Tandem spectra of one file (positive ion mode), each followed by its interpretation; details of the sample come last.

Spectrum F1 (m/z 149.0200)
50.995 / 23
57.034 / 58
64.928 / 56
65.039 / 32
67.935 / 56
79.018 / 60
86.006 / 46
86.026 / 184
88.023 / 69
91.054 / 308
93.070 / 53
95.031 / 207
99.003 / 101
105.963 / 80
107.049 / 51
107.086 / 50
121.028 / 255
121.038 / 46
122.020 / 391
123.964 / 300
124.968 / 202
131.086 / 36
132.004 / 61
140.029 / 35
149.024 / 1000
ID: Small ions: 79.018 C5H3O+, 65.039 C5H5+, 57.034 C3H5O+. No confident formula. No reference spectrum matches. Eluted at 267 s.

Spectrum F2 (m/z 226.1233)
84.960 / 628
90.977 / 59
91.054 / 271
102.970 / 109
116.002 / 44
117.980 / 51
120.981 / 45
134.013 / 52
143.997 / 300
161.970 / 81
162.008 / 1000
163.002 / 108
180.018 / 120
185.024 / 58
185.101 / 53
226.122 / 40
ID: Best ion formula, uncertain: C15H16NO+. Some main peaks are unassigned, so the spectrum may be mixed. Eluted at 267 s.

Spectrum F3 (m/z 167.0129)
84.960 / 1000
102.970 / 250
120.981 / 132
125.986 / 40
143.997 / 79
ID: Likely inorganic or metal-containing ion. Eluted at 267 s.

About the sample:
Mass spectrometer: Q Exactive
Sample metadata: method: C18 positive ESI, Q Exactive; run type: blank
Data set: Amerindians UrbanizationGradient
